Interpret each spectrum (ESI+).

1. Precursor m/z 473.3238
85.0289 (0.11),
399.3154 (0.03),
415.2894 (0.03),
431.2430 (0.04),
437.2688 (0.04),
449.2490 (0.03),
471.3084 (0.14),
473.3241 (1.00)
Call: C27H46NaO5+; most likely C27H46O5 as [M+Na]+. No structure assigned. RT = 6.1 min

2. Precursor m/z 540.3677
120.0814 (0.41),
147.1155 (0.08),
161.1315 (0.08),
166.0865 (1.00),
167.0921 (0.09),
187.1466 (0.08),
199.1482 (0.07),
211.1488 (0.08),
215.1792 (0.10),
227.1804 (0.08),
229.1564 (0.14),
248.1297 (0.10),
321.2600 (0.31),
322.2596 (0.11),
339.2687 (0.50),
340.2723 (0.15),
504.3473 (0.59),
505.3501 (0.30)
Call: Likely Phe-DCA, CC(CCC(=O)NC(Cc1ccccc1)C(=O)O)C1CCC2C3CCC4CC(O)CCC4(C)C3CC(O)C12C (C33H49NO5, [M+H]+). Likely class: Steroids and steroid derivatives. Confidence 0.73. RT = 6.3 min.
Peak assignments: 120.0814 C8H10N+ phenylalanine immonium; 166.0865 C9H12NO2+ (piece *NC(Cc1ccccc1)C(=O)O); 199.1482 C15H19+; 211.1488 C16H19+; 215.1792 C16H23+; 227.1804 C17H23+; 322.2596 C16H36NO5+; 339.2687 C24H35O+; 504.3473 C33H46NO3+ loss of 2 H2O
Structure candidates for C33H49NO5 [M+H]+, most likely first: Phe-DCA, CC(CCC(=O)NC(Cc1ccccc1)C(=O)O)C1CCC2C3CCC4CC(O)CCC4(C)C3CC(O)C12C: 0.73; Phenylalanine conjugated chenodeoxycholic acid, CC(CCC(=O)NC(Cc1ccccc1)C(=O)O)C1CCC2C3C(O)CC4CC(O)CCC4(C)C3CCC12C: 0.04; other: 0.23

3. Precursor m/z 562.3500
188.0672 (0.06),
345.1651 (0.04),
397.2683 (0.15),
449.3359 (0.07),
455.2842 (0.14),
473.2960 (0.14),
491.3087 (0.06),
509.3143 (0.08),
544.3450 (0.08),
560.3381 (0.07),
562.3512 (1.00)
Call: Ion formula C33H49NNaO5+; adduct and structure open. This scan alone may not settle the call. RT = 6.3 min

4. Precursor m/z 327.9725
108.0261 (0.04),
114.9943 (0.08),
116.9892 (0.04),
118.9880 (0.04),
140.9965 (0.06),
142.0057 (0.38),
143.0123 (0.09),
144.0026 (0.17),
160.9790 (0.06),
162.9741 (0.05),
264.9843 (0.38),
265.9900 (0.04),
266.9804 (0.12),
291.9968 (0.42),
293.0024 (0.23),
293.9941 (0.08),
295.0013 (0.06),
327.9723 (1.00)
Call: C9H6Cl2F6NO+; most likely C9H5Cl2F6NO as [M+H]+. No structure assigned. Confidence 0.88. RT = 6.4 min.
Peak assignments: 108.0261 C3H4F2NO+; 114.9943 C5H4ClO+; 118.9880 C2H3ClF3+; 142.0057 C6H5ClNO+ loss of C3HClF6; 144.0026 C3H5ClF2NO+ loss of C6HClF4; 264.9843 C8H4ClF6O+ loss of CH2ClN; 291.9968 C9H5ClF6NO+ loss of HCl; 327.9723 C9H6Cl2F6NO+ precursor
Structure candidates for C9H5Cl2F6NO [M+H]+, most likely first: 2,5-dichloro-4-(1,1,2,3,3,3-hexafluoropropoxy)aniline, Nc1cc(Cl)c(OC(F)(F)C(F)C(F)(F)F)cc1Cl: 0.48; Nc1c(Cl)cc(OC(F)(F)C(F)C(F)(F)F)cc1Cl (in silico): 0.03; other: 0.49

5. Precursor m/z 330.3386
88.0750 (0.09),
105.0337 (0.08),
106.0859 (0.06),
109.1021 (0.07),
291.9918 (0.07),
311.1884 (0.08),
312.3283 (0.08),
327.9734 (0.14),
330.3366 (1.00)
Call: Ion formula C20H44NO2+; adduct and structure open. This scan alone may not settle the call. RT = 6.5 min

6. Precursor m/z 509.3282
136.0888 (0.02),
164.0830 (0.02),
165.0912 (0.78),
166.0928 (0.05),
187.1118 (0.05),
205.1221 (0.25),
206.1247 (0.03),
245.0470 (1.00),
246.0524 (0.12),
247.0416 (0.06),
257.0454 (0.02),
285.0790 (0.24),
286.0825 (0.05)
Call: C29H49O5S+; most likely C29H48O5S as [M+H]+. No structure assigned. Confidence 0.88. RT = 6.5 min.
Peak assignments: 165.0912 C10H13O2+; 187.1118 C13H15O+; 205.1221 C13H17O2+; 245.0470 C10H13O5S+; 247.0416 C13H11O3S+; 285.0790 C13H17O5S+
Structure candidates for C29H48O5S [M+H]+, most likely first: Cc1c(C)c2c(c(C)c1OS(=O)(=O)O)CCC(C)(C=CCC(C)CCCC(C)CCCC(C)C)O2 (in silico): 0.10; other: 0.90

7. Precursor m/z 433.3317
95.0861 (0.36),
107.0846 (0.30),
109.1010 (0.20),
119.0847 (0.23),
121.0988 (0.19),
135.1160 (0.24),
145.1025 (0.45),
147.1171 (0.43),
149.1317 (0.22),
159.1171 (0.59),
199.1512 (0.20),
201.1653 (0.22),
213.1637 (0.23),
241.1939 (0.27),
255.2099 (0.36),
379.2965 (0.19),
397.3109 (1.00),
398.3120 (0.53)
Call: Ion formula C27H45O4+; adduct and structure open. This scan alone may not settle the call. RT = 6.5 min

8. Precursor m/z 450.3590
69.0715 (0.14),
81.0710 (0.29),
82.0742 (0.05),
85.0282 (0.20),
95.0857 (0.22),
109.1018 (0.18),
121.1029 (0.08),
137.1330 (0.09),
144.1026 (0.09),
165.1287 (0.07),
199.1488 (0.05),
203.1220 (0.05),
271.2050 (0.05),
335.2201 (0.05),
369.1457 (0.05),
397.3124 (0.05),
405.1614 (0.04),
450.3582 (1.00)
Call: Ion formula C27H48NO4+; adduct and structure open. Likely class: Fatty Acyls. This scan alone may not settle the call. Confidence 0.96. RT = 6.6 min.
Peak assignments: 81.0710 C6H9+; 85.0282 C4H5O2+; 95.0857 C7H11+; 109.1018 C8H13+; 137.1330 C10H17+; 144.1026 C7H14NO2+; 199.1488 C15H19+; 397.3124 C27H41O2+ loss of 2 H2O + NH3; 450.3582 C27H48NO4+ precursor

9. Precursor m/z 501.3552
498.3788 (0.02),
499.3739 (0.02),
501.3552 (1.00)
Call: Ion formula C29H50NaO5+; adduct and structure open. Another ion of the same compound would help confirm this. RT = 6.7 min

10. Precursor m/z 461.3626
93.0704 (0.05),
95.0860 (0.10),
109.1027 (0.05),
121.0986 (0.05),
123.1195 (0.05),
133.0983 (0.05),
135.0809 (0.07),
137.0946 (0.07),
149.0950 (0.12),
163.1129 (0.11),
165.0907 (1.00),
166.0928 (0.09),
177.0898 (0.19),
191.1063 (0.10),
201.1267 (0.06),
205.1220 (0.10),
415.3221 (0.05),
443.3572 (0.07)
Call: C29H49O4+; most likely C29H48O4 as [M+H]+. No structure assigned. Likely class: Prenol lipids. Confidence 0.83. RT = 7.3 min.
Peak assignments: 93.0704 C7H9+; 95.0860 C7H11+; 135.0809 C9H11O+; 163.1129 C11H15O+; 165.0907 C10H13O2+; 191.1063 C12H15O2+; 201.1267 C14H17O+; 205.1220 C13H17O2+; 415.3221 C27H43O3+ loss of C2H6O
Structure candidates for C29H48O4 [M+H]+, most likely first: 13'-carboxy-alpha-tocopherol, Cc1c(C)c2c(c(C)c1O)CCC(C)(CCCC(C)CCCC(C)CCCC(C)C(=O)O)O2: 0.30; Cc1c(O)cc2c(c1C)OC(C)(CCCC(C)C(CCC(C)CCCC(C)C)C(=O)O)CC2: 0.05; other: 0.65

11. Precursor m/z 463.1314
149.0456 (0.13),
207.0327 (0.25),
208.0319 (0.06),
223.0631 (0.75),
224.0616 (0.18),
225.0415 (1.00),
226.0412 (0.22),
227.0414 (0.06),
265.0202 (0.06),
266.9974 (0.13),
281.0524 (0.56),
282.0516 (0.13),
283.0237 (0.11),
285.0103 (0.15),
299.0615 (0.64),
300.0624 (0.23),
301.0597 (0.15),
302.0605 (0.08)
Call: No formula scored well. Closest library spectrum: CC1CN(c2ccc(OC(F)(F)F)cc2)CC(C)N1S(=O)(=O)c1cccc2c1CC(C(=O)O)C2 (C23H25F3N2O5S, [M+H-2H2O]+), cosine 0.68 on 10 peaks; too weak to name it. RT = 7.8 min

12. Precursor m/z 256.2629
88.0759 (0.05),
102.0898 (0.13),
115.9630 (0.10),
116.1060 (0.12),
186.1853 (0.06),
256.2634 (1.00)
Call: Ion formula C16H34NO+; adduct and structure open. RT = 7.8 min

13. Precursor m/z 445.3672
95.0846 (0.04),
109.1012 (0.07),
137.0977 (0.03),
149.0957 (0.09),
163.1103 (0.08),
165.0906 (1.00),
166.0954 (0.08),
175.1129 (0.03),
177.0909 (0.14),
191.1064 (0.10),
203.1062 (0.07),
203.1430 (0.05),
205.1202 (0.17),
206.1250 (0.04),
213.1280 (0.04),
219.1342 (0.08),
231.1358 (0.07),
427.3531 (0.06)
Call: C29H49O3+; most likely C29H48O3 as [M+H]+. No structure assigned. Likely class: Prenol lipids. Confidence 0.71. RT = 8.2 min.
Peak assignments: 109.1012 C8H13+; 149.0957 C10H13O+; 165.0906 C10H13O2+; 177.0909 C11H13O2+; 191.1064 C12H15O2+; 203.1062 C13H15O2+; 203.1430 C14H19O+; 213.1280 C15H17O+
Structure candidates for C29H48O3 [M+H]+, most likely first: Cc1c(C)c2c(c(C)c1O)CC(=O)C(C)(CCCC(C)CCCC(C)CCCC(C)C)O2: 0.09; Cc1c(C)c2c(c(C)c1O)CCC(C)(CCCC(C)CCCC(C)CCCC1(C)CO1)O2 (in silico): 0.07; Cc1c(C)c2c(c(C)c1O)CCC(C)(CCCC(C)CCCC(C)CCC1OC1(C)C)O2 (in silico): 0.03; other: 0.81

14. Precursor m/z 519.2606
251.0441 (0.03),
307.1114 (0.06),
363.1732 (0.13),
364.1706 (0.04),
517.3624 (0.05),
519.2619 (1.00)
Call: Tentative composition C24H40N4NaO5S+. Another ion of the same compound would help confirm this. Confidence 0.69. RT = 8.3 min.
Peak assignments: 307.1114 C15H19N2O3S+; 519.2619 C24H40N4NaO5S+ precursor

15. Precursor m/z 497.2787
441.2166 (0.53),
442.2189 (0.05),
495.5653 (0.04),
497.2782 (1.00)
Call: Tentatively bis(2,4-ditert-butylphenyl) hydrogen phosphate, CC(C)(C)c1ccc(OP(=O)(O)Oc2ccc(C(C)(C)C)cc2C(C)(C)C)c(C(C)(C)C)c1 (C28H43O4P, [M+Na]+). Likely class: Organic phosphoric acids and derivatives. Another ion of the same compound would help confirm this. Confidence 0.53. RT = 8.3 min.
Peak assignments: 441.2166 C24H35NaO4P+ loss of C4H8; 497.2782 C28H43NaO4P+ precursor

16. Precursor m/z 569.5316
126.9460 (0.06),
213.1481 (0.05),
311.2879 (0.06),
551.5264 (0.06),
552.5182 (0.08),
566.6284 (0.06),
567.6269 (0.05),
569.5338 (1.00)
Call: Likely inorganic or metal-containing ion. Confidence 0.65. RT = 8.4 min

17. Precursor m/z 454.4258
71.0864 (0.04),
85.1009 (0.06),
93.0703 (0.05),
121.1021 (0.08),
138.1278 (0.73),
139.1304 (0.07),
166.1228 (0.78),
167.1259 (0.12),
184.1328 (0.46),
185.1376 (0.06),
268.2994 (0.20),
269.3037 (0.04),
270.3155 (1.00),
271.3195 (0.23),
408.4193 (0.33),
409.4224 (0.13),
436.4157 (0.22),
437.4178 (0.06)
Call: Tentatively 10-(octadecylamino)-10-oxodecanoic acid, CCCCCCCCCCCCCCCCCCNC(=O)CCCCCCCCC(=O)O or a related isomer (C28H55NO3, [M+H]+). Likely class: Fatty Acyls. Confidence 0.69. RT = 9.2 min.
Peak assignments: 85.1009 C6H13+; 93.0703 C7H9+; 121.1021 C9H13+; 138.1278 C9H16N+; 166.1228 C10H16NO+; 184.1328 C10H18NO2+; 268.2994 C18H38N+ loss of C10H18O3; 270.3155 C18H40N+ loss of C10H16O3; 408.4193 C27H54NO+ loss of CH2O2; 436.4157 C28H54NO2+ loss of H2O
Structure candidates for C28H55NO3 [M+H]+, most likely first: 10-(octadecylamino)-10-oxodecanoic acid, CCCCCCCCCCCCCCCCCCNC(=O)CCCCCCCCC(=O)O: 0.69; other: 0.31

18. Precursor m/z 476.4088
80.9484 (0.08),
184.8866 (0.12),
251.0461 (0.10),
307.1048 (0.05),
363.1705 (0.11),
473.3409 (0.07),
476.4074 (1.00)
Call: Ion formula C28H55NNaO3+; adduct and structure open. Another ion of the same compound would help confirm this. RT = 9.2 min

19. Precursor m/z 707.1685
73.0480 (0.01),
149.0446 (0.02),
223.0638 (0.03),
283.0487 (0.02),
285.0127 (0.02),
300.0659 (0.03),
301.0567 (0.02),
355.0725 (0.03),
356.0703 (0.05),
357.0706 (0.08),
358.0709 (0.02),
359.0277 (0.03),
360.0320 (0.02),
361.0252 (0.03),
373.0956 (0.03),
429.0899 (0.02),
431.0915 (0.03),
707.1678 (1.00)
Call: Likely siloxane background ion. This scan alone may not settle the call. Confidence 0.93. RT = 9.5 min

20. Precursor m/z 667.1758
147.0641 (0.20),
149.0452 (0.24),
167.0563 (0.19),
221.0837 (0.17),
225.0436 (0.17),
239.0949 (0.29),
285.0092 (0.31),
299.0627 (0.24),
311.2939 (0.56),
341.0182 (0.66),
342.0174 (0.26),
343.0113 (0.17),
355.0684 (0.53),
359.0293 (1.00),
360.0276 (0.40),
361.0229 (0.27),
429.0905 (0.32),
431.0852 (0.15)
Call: Likely siloxane background ion. Confidence 0.95. RT = 9.5 min

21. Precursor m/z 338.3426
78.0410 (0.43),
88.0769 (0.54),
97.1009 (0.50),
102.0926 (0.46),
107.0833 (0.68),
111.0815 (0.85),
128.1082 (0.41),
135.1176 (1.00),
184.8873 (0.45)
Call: Ion formula C22H44NO+; adduct and structure open. This scan alone may not settle the call. RT = 9.8 min

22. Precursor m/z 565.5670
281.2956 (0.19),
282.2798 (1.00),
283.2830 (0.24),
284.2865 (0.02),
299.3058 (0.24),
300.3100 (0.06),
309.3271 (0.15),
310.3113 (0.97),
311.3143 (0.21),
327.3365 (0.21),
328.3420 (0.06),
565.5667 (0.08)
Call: [M+H]+ of C36H72N2O2; probably N-[2-(hexadecanoylamino)ethyl]octadecanamide, CCCCCCCCCCCCCCCCCC(=O)NCCNC(=O)CCCCCCCCCCCCCCC or a near isomer. Likely class: Fatty Acyls. Confidence 0.73. RT = 9.8 min.
Peak assignments: 281.2956 C18H37N2+; 282.2798 C18H36NO+; 299.3058 C18H39N2O+; 309.3271 C20H41N2+; 310.3113 C20H40NO+; 327.3365 C20H43N2O+; 565.5667 C36H73N2O2+ precursor
Structure candidates for C36H72N2O2 [M+H]+, most likely first: N-[2-(hexadecanoylamino)ethyl]octadecanamide, CCCCCCCCCCCCCCCCCC(=O)NCCNC(=O)CCCCCCCCCCCCCCC: 0.73; other: 0.27

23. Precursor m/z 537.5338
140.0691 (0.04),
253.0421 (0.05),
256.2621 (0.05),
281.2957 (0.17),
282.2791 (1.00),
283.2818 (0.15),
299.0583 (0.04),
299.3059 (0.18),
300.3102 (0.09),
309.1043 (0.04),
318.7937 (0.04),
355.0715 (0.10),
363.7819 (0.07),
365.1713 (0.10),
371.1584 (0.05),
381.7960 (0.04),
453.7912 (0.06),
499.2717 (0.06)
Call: Tentatively N-[2-(hexadecanoylamino)ethyl]hexadecanamide, CCCCCCCCCCCCCCCC(=O)NCCNC(=O)CCCCCCCCCCCCCCC or a related isomer (C34H68N2O2, [M+H]+). This scan alone may not settle the call. Confidence 0.54. RT = 9.8 min.
Peak assignments: 281.2957 C18H37N2+; 282.2791 C18H36NO+; 299.3059 C18H39N2O+
Structure candidates for C34H68N2O2 [M+H]+, most likely first: N-[2-(hexadecanoylamino)ethyl]hexadecanamide, CCCCCCCCCCCCCCCC(=O)NCCNC(=O)CCCCCCCCCCCCCCC: 0.54; 2-hexyl-N-[2-(2-hexyldecanoylamino)ethyl]decanamide, CCCCCCCCC(CCCCCC)C(=O)NCCNC(=O)C(CCCCCC)CCCCCCCC: 0.03; other: 0.43

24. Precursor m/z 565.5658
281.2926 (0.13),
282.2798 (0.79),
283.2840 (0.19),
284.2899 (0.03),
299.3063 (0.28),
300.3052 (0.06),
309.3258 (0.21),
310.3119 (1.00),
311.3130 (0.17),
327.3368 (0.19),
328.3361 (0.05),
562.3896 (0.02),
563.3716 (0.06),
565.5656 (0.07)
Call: [M+H]+ of C36H72N2O2; probably N-[2-(hexadecanoylamino)ethyl]octadecanamide, CCCCCCCCCCCCCCCCCC(=O)NCCNC(=O)CCCCCCCCCCCCCCC or a near isomer. Likely class: Fatty Acyls. Confidence 0.73. RT = 10.4 min.
Peak assignments: 282.2798 C18H36NO+; 299.3063 C18H39N2O+; 309.3258 C20H41N2+; 310.3119 C20H40NO+; 327.3368 C20H43N2O+; 565.5656 C36H73N2O2+ precursor
Structure candidates for C36H72N2O2 [M+H]+, most likely first: N-[2-(hexadecanoylamino)ethyl]octadecanamide, CCCCCCCCCCCCCCCCCC(=O)NCCNC(=O)CCCCCCCCCCCCCCC: 0.73; other: 0.27

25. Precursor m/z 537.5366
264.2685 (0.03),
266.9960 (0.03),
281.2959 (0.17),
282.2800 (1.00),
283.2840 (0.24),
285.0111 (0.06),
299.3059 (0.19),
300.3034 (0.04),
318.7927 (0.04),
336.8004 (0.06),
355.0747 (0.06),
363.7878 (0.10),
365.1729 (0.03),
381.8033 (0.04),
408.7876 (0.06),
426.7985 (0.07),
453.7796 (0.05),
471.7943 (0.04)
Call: Tentatively N-[2-(hexadecanoylamino)ethyl]hexadecanamide, CCCCCCCCCCCCCCCC(=O)NCCNC(=O)CCCCCCCCCCCCCCC or a related isomer (C34H68N2O2, [M+H]+). Likely class: Fatty Acyls. Confidence 0.65. RT = 10.4 min.
Peak assignments: 281.2959 C18H37N2+; 282.2800 C18H36NO+; 299.3059 C18H39N2O+
Structure candidates for C34H68N2O2 [M+H]+, most likely first: N-[2-(hexadecanoylamino)ethyl]hexadecanamide, CCCCCCCCCCCCCCCC(=O)NCCNC(=O)CCCCCCCCCCCCCCC: 0.65; other: 0.35

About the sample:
Source: Acinonyx jubatus
MS platform: maXis
Material: feces
Health: healthy
Time: day 5 of diet change
Dataset: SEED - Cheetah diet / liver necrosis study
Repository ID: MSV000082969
